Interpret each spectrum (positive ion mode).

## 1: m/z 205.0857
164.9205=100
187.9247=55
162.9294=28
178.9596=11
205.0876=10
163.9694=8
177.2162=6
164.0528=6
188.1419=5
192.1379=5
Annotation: Reads as inorganic or metal-containing ion. Observed at 144 s.

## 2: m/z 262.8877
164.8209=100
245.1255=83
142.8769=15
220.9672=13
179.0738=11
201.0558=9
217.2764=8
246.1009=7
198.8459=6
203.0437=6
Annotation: Reads as inorganic or metal-containing ion. This scan alone may not settle the call. Observed at 154 s.

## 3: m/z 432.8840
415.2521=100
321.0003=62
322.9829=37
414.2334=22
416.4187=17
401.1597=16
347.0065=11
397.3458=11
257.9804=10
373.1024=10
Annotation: Reads as inorganic or metal-containing ion. This scan alone may not settle the call. Observed at 158 s.

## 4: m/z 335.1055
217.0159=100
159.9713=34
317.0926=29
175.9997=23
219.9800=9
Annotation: Ion formula C16H19N2O4S+; adduct and structure open. This scan alone may not settle the call. Some main peaks are unassigned, so the spectrum may be mixed. Observed at 160 s.

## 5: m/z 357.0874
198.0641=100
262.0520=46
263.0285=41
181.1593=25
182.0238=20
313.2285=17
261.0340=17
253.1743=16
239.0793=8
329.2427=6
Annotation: [M+Na]+ of C16H18N2O4S; probably Penicillin G, CC1(C)SC2C(NC(=O)Cc3ccccc3)C(=O)N2C1C(=O)O or a near isomer. This scan alone may not settle the call. Observed at 164 s.
Annotated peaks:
239.0793 = C12H12N2NaO2+ loss of C4H6O2S
198.0641 = C8H10N2O4+•
Candidates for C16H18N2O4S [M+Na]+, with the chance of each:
Penicillin G, CC1(C)SC2C(NC(=O)Cc3ccccc3)C(=O)N2C1C(=O)O, p=0.71
benzylpenillic acid, CC1(C)SC2C(C(=O)O)N=C(Cc3ccccc3)N2C1C(=O)O, p=0.04
COC1(N=Cc2ccccc2)C(=O)N2C(C(=O)O)C(C)(C)SC21, p=0.04
CC1(C)SC(C2N=C(Cc3ccccc3)OC2=O)NC1C(=O)O, p=0.03
none of these, p=0.18

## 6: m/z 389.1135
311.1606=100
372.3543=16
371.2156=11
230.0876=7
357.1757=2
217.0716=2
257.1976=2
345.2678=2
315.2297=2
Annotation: Ion formula C17H22N2NaO5S+; adduct and structure open. This ion alone may not settle the call. Some main peaks are unassigned, so the spectrum may be mixed. Observed at 166 s.

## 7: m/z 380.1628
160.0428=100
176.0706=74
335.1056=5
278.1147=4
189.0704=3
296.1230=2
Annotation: Tentative composition C18H26N3O4S+. This scan alone may not settle the call. Observed at 169 s.
Annotated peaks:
335.1056 = C16H19N2O4S+ loss of C2H7N
278.1147 = C13H16N3O4+ loss of C5H10S
176.0706 = C10H10NO2+
160.0428 = C6H10NO2S+

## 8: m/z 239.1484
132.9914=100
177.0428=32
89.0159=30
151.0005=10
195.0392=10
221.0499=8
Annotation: Ion formula C10H23O6+; adduct and structure open. This scan alone may not settle the call. Some main peaks are unassigned, so the spectrum may be mixed. Observed at 171 s.

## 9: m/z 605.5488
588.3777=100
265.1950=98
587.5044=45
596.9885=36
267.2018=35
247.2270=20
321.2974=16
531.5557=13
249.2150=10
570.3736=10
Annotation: Ion formula C39H73O4+; adduct and structure open. This scan alone may not settle the call. Observed at 178 s.

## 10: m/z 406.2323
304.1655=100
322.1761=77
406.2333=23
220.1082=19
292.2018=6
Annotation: Candidate ion formulas, none certain: C21H32N3O5+, score 0.85. The first would be C21H31N3O5 as [M+H]+. Under C21H32N3O5+: fragments: 322.1761 C16H24N3O4+, 304.1655 C16H22N3O3+, 292.2018 C16H26N3O2+, 220.1082 C11H14N3O2+. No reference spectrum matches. Observed at 178 s.

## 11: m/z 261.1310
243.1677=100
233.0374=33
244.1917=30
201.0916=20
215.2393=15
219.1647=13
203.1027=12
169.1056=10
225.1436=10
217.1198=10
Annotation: Tentative composition C10H22NaO6+. This ion alone may not settle the call. Some main peaks are unassigned, so the spectrum may be mixed. Observed at 188 s.

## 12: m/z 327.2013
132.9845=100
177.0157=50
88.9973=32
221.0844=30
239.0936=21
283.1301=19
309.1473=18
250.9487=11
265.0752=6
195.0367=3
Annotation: Tentative composition C14H31O8+. This scan alone may not settle the call. Some main peaks are unassigned, so the spectrum may be mixed. Observed at 189 s.

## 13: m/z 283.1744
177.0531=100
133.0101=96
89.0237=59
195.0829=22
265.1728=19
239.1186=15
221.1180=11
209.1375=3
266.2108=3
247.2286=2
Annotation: Ion formula C12H27O7+; adduct and structure open. This scan alone may not settle the call. Some main peaks are unassigned, so the spectrum may be mixed. Observed at 192 s.

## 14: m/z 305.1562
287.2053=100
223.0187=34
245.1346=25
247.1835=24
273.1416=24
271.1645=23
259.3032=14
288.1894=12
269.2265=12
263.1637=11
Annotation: Ion formula C12H26NaO7+; adduct and structure open. This ion alone may not settle the call. Observed at 194 s.

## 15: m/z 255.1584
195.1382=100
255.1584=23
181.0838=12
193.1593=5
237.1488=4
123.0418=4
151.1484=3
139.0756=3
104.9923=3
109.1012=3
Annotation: Likely formula C14H22O4 ([M+H]+, ion C14H23O4+). Observed at 194 s.
Annotated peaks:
255.1584 = C14H23O4+ (precursor)
195.1382 = C12H19O2+ loss of C2H4O2
193.1593 = C13H21O+ loss of CH2O3

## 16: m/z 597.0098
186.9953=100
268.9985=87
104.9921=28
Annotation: Reads as salt cluster ion (C14H21O14Na8+). Observed at 198 s.

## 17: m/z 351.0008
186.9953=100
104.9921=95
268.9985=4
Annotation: Reads as salt cluster ion (C8H12O8Na5+). Observed at 199 s.

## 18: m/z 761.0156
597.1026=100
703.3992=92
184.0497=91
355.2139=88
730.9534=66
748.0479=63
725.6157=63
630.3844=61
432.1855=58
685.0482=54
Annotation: Reads as salt cluster ion (C18H27O18Na10+). This scan alone may not settle the call. Observed at 200 s.

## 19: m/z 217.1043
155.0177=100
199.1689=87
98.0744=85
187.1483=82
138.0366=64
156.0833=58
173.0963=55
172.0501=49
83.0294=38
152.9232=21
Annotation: No formula scored well. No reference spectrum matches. Observed at 202 s.

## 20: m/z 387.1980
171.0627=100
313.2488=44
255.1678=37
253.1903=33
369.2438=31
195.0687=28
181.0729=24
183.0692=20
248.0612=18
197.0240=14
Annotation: Tentative composition C17H32NaO8+. This scan alone may not settle the call. Some main peaks are unassigned, so the spectrum may be mixed. Observed at 207 s.

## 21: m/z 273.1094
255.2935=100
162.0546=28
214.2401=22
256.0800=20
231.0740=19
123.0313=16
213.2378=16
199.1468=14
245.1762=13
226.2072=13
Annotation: Ion formula C14H18NaO4+; adduct and structure open. This ion alone may not settle the call. Some main peaks are unassigned, so the spectrum may be mixed. Observed at 209 s.

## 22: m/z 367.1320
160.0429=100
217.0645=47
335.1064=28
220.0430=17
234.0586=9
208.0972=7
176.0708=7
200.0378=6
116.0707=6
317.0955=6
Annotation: [M+H]+ of C17H22N2O5S, probably COC(=O)C(NC(=O)Cc1ccccc1)C1NC(C(=O)O)C(C)(C)S1. Observed at 219 s.
Annotated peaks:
335.1064 = C16H19N2O4S+ loss of CH4O
317.0955 = C16H17N2O3S+ loss of CH6O2
234.0586 = C12H12NO2S+ loss of C5H11NO3
220.0430 = C11H10NO2S+ loss of C6H13NO3
208.0972 = C11H14NO3+ (piece *C(NC(=O)Cc1ccccc1)C(=O)OC)
200.0378 = C8H10NO3S+ loss of C9H13NO2
176.0708 = C10H10NO2+ loss of C7H13NO3S
160.0429 = C6H10NO2S+ (piece *C1NC(C(=O)O)C(C)(C)S1)
116.0707 = C5H10NO2+
Candidates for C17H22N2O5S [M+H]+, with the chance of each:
COC(=O)C(NC(=O)Cc1ccccc1)C1NC(C(=O)O)C(C)(C)S1, p=0.72
none of these, p=0.28

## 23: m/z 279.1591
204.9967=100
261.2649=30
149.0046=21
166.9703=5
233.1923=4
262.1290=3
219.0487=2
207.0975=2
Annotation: Tentative composition C16H23O4+. This scan alone may not settle the call. Some main peaks are unassigned, so the spectrum may be mixed. Observed at 221 s.

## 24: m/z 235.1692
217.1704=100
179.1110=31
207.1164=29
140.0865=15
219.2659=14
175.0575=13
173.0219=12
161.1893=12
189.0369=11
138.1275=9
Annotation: Tentative composition C15H23O2+. This scan alone may not settle the call. Some main peaks are unassigned, so the spectrum may be mixed. Observed at 223 s.

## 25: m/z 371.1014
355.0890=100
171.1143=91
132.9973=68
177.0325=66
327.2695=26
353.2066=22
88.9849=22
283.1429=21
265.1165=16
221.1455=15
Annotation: Reads as siloxane background ion. This scan alone may not settle the call. Observed at 224 s.

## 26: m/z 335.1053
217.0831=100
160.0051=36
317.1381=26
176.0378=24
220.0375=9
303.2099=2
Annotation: Ion formula C16H19N2O4S+; adduct and structure open. This scan alone may not settle the call. Some main peaks are unassigned, so the spectrum may be mixed. Observed at 229 s.

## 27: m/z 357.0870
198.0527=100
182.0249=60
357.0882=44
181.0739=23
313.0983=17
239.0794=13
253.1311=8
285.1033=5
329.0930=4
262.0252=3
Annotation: [M+Na]+ of C16H18N2O4S; probably Penicillin G, CC1(C)SC2C(NC(=O)Cc3ccccc3)C(=O)N2C1C(=O)O or a near isomer. Observed at 231 s.
Annotated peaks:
357.0882 = C16H18N2NaO4S+ (precursor)
313.0983 = C15H18N2NaO2S+ loss of CO2
285.1033 = C14H18N2NaOS+ loss of C2O3
253.1311 = C14H18N2NaO+ loss of C2O3S
239.0794 = C12H12N2NaO2+ loss of C4H6O2S
198.0527 = C10H9NNaO2+ loss of C6H9NO2S
182.0249 = C6H9NNaO2S+ loss of C10H9NO2
181.0739 = C10H10N2Na+ loss of C6H8O4S
Candidates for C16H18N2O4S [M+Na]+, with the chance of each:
Penicillin G, CC1(C)SC2C(NC(=O)Cc3ccccc3)C(=O)N2C1C(=O)O, p=0.89
none of these, p=0.11

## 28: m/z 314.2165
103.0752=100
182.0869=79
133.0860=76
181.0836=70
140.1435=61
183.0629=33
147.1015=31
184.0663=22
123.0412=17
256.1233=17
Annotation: Tentative composition C13H32NO7+. Observed at 232 s.

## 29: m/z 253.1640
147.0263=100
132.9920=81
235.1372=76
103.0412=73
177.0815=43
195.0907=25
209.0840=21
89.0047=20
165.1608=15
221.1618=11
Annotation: Ion formula C11H25O6+; adduct and structure open. This scan alone may not settle the call. Some main peaks are unassigned, so the spectrum may be mixed. Observed at 235 s.

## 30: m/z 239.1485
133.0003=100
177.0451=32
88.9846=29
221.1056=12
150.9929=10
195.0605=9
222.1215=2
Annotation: Ion formula C10H23O6+; adduct and structure open. This scan alone may not settle the call. Some main peaks are unassigned, so the spectrum may be mixed. Observed at 237 s.

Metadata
Organism or sample type: Homo sapiens
MS platform: LTQ Orbitrap Velos
Study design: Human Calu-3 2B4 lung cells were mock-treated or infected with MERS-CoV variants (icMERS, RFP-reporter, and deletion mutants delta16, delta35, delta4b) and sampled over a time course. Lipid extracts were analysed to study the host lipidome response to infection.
Method: lipidomics, positive mode
Treatment: icMERS-CoV infection
Material: Calu-3 2B4 cells
Time: 0 hours
Project: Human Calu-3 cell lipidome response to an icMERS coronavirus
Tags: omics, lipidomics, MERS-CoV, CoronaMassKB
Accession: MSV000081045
